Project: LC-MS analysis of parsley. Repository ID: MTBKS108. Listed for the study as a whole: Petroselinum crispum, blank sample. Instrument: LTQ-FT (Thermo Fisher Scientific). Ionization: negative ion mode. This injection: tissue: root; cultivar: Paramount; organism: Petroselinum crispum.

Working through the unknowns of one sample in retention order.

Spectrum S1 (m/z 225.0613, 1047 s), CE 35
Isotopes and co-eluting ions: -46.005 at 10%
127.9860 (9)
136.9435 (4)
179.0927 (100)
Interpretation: Tentative composition C7H13O8-. Some main peaks are unassigned, so the spectrum may be mixed.

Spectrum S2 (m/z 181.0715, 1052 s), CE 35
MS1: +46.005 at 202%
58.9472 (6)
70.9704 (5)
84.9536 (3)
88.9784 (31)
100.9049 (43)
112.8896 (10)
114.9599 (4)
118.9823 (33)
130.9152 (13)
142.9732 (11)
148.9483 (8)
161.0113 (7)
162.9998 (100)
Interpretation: Tentative composition C6H13O6-. A better scan would help confirm this. Some main peaks are unassigned, so the spectrum may be mixed.

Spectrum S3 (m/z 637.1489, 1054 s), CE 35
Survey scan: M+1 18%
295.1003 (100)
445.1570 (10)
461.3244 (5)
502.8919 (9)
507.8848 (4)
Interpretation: Tentative formulas, best first: C20H34N2O19P-, score 0.26.

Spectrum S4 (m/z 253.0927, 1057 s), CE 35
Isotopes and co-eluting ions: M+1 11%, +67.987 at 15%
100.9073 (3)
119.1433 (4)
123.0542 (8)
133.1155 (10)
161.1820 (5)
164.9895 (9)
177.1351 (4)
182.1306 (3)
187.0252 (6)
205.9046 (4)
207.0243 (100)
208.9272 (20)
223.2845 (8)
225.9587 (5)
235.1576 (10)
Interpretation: Tentative composition C9H17O8-. Some main peaks are unassigned, so the spectrum may be mixed.

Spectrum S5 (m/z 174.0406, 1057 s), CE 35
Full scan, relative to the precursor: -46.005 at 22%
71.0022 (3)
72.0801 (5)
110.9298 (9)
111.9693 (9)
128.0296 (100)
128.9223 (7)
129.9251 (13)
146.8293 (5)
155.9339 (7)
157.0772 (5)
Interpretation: Tentative composition C6H8NO5-. Some main peaks are unassigned, so the spectrum may be mixed.

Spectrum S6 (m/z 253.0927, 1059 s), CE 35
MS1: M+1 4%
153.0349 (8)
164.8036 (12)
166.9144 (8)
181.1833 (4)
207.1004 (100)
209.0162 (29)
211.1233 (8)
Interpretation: Tentative composition C9H17O8-. Some main peaks are unassigned, so the spectrum may be mixed.

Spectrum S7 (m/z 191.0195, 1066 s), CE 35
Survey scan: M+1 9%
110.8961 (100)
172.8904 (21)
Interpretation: Reads as inorganic or metal-containing ion. A better scan would help confirm this.

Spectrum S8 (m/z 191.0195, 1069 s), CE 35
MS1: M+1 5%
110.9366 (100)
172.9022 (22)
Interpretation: Reads as inorganic or metal-containing ion.

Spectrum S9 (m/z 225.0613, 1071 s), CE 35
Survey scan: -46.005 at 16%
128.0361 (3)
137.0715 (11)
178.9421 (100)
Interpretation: Tentative composition C7H13O8-. A better scan would help confirm this. Some main peaks are unassigned, so the spectrum may be mixed.

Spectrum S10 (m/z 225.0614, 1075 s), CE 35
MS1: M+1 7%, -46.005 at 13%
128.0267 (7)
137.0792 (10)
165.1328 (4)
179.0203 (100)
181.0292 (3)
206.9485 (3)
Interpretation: Tentative composition C7H13O8-.
Annotated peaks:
- m/z 179.0203 C5H7O7- (loss of C2H6O)

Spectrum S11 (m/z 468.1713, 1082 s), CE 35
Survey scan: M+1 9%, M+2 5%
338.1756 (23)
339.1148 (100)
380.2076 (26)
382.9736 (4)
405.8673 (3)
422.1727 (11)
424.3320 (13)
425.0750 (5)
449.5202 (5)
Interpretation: Tentative formulas, best first: C22H32NO6P2-, score 0.41.

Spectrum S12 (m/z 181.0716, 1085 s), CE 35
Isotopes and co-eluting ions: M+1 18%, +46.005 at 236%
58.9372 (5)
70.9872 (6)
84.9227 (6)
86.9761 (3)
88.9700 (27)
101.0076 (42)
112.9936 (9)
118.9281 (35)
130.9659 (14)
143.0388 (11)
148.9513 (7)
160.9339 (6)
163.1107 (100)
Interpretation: Tentative composition C6H13O6-. A better scan would help confirm this. Some main peaks are unassigned, so the spectrum may be mixed.

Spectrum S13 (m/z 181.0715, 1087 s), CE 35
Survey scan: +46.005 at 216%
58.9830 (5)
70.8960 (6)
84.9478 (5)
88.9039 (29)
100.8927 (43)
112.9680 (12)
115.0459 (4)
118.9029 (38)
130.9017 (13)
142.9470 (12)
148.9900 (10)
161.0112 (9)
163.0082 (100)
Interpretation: Tentative composition C6H13O6-. A better scan would help confirm this. Some main peaks are unassigned, so the spectrum may be mixed.

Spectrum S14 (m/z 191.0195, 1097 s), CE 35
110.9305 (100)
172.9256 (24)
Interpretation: Ion formula C6H7O7-; adduct and structure open. A better scan would help confirm this. Some main peaks are unassigned, so the spectrum may be mixed. The spectrum may be mixed.

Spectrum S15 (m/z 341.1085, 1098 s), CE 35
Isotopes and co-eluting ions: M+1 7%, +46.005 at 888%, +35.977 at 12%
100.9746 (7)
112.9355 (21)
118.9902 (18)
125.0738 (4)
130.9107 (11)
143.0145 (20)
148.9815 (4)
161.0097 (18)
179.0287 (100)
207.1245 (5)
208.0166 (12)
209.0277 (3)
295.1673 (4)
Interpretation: Tentative composition C12H21O11-. Another ion of the same compound would help confirm this. Some main peaks are unassigned, so the spectrum may be mixed.
